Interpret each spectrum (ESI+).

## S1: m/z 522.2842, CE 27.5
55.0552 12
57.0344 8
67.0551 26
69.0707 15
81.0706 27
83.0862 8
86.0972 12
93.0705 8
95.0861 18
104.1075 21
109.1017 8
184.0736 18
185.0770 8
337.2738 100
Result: Likely the lipid LPS 18:2 (C24H44NO9P, [M+H]+). (p = 0.82).
Peaks: 55.0552 C4H7+; 57.0344 C3H5O+; 67.0551 C5H7+; 69.0707 C5H9+; 81.0706 C6H9+; 83.0862 C6H11+; 86.0972 C5H12N+; 93.0705 C7H9+; 95.0861 C7H11+; 104.1075 C5H14NO+; 109.1017 C8H13+; 184.0736 C5H15NO4P+; 337.2738 C21H37O3+

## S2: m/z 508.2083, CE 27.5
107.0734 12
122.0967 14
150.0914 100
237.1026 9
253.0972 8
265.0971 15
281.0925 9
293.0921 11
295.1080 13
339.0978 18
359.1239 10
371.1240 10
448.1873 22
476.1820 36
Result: Likely formula C27H29N3O7 ([M+H]+, ion C27H30N3O7+). (p = 0.82).
Peaks: 107.0734 C7H9N+•; 122.0967 C8H12N+; 150.0914 C9H12NO+; 237.1026 C15H13N2O+; 253.0972 C15H13N2O2+; 265.0971 C16H13N2O2+; 281.0925 C16H13N2O3+; 293.0921 C17H13N2O3+; 295.1080 C17H15N2O3+; 339.0978 C18H15N2O5+; 359.1239 C18H19N2O6+; 371.1240 C19H19N2O6+; 448.1873 C25H26N3O5+; 476.1820 C26H26N3O6+

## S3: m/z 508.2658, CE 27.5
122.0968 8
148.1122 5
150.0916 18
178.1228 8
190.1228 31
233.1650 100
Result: Fragments with one fitting formula: 150.0916 C9H12NO+, 148.1122 C10H14N+, 122.0968 C8H12N+. Formula candidates: C25H38N3O8+ (96% of fragment height).

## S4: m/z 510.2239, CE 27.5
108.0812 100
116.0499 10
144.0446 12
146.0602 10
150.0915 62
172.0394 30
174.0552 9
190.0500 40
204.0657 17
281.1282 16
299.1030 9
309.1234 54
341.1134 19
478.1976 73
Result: Tentative composition C27H32N3O7+. (p = 0.85).
Peaks: 108.0812 C7H10N+; 116.0499 C8H6N+; 144.0446 C9H6NO+; 146.0602 C9H8NO+; 150.0915 C9H12NO+; 172.0394 C10H6NO2+; 174.0552 C10H8NO2+; 190.0500 C10H8NO3+; 204.0657 C11H10NO3+; 299.1030 C16H15N2O4+; 309.1234 C18H17N2O3+; 341.1134 C18H17N2O5+; 478.1976 C26H28N3O6+

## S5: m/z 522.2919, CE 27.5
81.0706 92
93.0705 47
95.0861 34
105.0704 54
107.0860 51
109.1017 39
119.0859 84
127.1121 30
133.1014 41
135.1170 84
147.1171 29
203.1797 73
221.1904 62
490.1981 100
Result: Composition C24H44NO11+; not identified further. (p = 0.95).
Peaks: 81.0706 C6H9+; 93.0705 C7H9+; 95.0861 C7H11+; 105.0704 C8H9+; 107.0860 C8H11+; 109.1017 C8H13+; 119.0859 C9H11+; 127.1121 C8H15O+; 133.1014 C10H13+; 135.1170 C10H15+; 147.1171 C11H15+; 203.1797 C15H23+; 221.1904 C15H25O+

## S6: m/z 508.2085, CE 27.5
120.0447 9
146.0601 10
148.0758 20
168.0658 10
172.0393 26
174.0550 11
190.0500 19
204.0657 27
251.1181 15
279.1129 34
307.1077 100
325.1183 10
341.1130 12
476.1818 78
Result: Tentative composition C27H30N3O7+. (p = 0.63).
Peaks: 120.0447 C7H6NO+; 146.0601 C9H8NO+; 148.0758 C9H10NO+; 168.0658 C8H10NO3+; 172.0393 C10H6NO2+; 174.0550 C10H8NO2+; 190.0500 C10H8NO3+; 204.0657 C11H10NO3+; 251.1181 C16H15N2O+; 279.1129 C17H15N2O2+; 307.1077 C18H15N2O3+; 325.1183 C18H17N2O4+; 476.1818 C26H26N3O6+

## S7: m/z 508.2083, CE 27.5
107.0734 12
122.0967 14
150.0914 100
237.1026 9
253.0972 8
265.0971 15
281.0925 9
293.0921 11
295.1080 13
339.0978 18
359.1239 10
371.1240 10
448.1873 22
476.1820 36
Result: Likely formula C27H29N3O7 ([M+H]+, ion C27H30N3O7+). (p = 0.82).
Peaks: 107.0734 C7H9N+•; 122.0967 C8H12N+; 150.0914 C9H12NO+; 237.1026 C15H13N2O+; 253.0972 C15H13N2O2+; 265.0971 C16H13N2O2+; 281.0925 C16H13N2O3+; 293.0921 C17H13N2O3+; 295.1080 C17H15N2O3+; 339.0978 C18H15N2O5+; 359.1239 C18H19N2O6+; 371.1240 C19H19N2O6+; 448.1873 C25H26N3O5+; 476.1820 C26H26N3O6+

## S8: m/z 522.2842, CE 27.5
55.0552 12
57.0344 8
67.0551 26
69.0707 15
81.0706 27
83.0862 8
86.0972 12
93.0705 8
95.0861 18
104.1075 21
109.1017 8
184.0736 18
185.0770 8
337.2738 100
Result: Likely the lipid LPS 18:2 (C24H44NO9P, [M+H]+). (p = 0.82).
Peaks: 55.0552 C4H7+; 57.0344 C3H5O+; 67.0551 C5H7+; 69.0707 C5H9+; 81.0706 C6H9+; 83.0862 C6H11+; 86.0972 C5H12N+; 93.0705 C7H9+; 95.0861 C7H11+; 104.1075 C5H14NO+; 109.1017 C8H13+; 184.0736 C5H15NO4P+; 337.2738 C21H37O3+

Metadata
Species named by the depositors: Sedum alfredii
Mass spectrometer: Q Exactive
Project: Reference metabolome of Sedum alfredii, several tissues, redundant spectra removed
